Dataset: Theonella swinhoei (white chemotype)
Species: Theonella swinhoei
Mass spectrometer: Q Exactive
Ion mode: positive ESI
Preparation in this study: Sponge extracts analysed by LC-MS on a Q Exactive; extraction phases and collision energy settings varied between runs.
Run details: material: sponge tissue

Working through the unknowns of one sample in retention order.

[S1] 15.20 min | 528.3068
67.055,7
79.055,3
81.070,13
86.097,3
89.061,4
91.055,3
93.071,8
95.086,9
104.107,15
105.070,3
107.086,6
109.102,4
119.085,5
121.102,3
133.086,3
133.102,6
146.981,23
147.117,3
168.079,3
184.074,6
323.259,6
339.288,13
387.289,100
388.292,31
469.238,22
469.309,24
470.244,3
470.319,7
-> Small ions: 133.102 C10H13+, 107.086 C8H11+, 104.107 C5H14NO+, 95.086 C7H11+, 81.070 C6H9+.

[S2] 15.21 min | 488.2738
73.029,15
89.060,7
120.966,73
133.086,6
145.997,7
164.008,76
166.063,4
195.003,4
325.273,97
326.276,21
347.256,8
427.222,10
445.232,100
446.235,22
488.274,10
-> Small ions: 89.060 C4H9O2+, 73.029 C3H5O2+.

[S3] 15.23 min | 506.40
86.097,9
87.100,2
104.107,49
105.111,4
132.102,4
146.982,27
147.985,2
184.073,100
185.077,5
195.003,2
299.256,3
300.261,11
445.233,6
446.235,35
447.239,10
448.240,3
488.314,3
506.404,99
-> Small ions: 104.107 C5H14NO+, 86.097 C5H12N+. Often a marker: 104.107 (choline); isomers are possible.

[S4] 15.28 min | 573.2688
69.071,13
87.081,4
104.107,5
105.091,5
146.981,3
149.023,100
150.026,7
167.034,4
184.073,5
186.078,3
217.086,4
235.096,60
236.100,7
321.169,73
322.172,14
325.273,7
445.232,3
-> Small ions: 105.091 C5H13O2+, 69.071 C5H9+.

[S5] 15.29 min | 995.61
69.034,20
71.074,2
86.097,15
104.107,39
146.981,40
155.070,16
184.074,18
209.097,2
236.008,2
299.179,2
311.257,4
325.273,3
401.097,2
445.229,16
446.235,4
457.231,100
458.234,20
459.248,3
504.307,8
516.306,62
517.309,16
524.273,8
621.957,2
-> Small ions: 104.107 C5H14NO+, 86.097 C5H12N+, 69.034 C4H5O+. Often a marker: 104.107 (choline); isomers are possible.

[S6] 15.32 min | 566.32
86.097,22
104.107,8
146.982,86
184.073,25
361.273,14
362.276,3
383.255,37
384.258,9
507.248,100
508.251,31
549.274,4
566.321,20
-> Small ions: 104.107 C5H14NO+, 86.097 C5H12N+.

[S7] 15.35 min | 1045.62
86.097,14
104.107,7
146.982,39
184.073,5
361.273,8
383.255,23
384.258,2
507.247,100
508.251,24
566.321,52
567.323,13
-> Small ions: 104.107 C5H14NO+, 86.097 C5H12N+.

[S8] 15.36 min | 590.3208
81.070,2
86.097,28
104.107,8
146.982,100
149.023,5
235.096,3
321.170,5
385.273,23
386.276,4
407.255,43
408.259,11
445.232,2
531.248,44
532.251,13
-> Small ions: 104.107 C5H14NO+, 86.097 C5H12N+.

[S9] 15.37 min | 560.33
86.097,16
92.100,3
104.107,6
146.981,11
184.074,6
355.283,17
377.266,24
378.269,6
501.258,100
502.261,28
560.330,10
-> Small ions: 104.107 C5H14NO+, 86.097 C5H12N+.

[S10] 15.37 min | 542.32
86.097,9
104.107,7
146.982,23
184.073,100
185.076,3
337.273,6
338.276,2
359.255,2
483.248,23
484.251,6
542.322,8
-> Small ions: 104.107 C5H14NO+, 86.097 C5H12N+.

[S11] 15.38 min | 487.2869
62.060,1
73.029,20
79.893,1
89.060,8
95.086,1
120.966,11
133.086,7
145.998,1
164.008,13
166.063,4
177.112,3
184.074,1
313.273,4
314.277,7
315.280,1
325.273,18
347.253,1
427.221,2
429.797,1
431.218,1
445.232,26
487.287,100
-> Small ions: 133.086 C6H13O3+, 89.060 C4H9O2+, 73.029 C3H5O2+. Often a marker: 133.086 (polyethylene glycol unit), 89.060 (polyethylene glycol unit); isomers are possible.

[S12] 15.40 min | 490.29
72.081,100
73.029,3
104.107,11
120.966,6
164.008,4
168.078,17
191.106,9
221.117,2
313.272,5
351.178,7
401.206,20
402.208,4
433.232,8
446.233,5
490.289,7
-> Small ions: 104.107 C5H14NO+, 72.081 C4H10N+.

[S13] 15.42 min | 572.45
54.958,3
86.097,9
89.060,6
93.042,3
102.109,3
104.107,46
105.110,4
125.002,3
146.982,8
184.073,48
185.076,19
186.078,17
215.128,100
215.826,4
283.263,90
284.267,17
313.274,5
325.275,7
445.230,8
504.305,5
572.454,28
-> Small ions: 104.107 C5H14NO+, 89.060 C4H9O2+, 86.097 C5H12N+. Often a marker: 104.107 (choline); isomers are possible.

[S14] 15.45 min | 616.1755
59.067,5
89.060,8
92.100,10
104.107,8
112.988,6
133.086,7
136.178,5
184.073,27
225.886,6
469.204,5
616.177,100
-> Small ions: 104.107 C5H14NO+, 89.060 C4H9O2+. Often a marker: 104.107 (choline), 89.060 (polyethylene glycol unit); isomers are possible.

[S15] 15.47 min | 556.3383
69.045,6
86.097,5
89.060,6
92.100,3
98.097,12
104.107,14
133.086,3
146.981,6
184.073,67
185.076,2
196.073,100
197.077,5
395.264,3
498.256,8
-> Small ions: 104.107 C5H14NO+, 98.097 C6H12N+, 89.060 C4H9O2+, 86.097 C5H12N+, 69.045 C3H5N2+.

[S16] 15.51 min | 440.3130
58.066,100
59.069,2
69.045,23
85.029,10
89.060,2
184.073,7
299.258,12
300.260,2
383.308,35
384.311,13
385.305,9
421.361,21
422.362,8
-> Small ions: 85.029 C4H5O2+, 69.045 C3H5N2+.

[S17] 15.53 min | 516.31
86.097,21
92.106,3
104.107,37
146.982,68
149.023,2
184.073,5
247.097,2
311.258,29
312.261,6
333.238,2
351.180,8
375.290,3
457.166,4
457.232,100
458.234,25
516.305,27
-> Small ions: 104.107 C5H14NO+, 86.097 C5H12N+. Often a marker: 104.107 (choline); isomers are possible.

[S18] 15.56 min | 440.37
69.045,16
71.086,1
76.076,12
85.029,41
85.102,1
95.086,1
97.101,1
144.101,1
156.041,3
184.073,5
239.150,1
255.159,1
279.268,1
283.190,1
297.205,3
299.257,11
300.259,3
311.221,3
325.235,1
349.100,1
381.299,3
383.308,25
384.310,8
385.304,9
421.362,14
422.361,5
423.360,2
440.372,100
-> Small ions: 85.029 C4H5O2+, 76.076 C3H10NO+, 69.045 C3H5N2+.

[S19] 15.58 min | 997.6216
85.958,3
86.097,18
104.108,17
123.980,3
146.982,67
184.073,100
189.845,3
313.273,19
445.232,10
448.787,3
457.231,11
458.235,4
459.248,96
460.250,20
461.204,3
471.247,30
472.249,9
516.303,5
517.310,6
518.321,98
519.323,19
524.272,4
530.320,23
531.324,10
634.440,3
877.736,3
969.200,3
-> Small ions: 104.108 C5H14NO+, 86.097 C5H12N+. Often a marker: 104.108 (choline); isomers are possible.
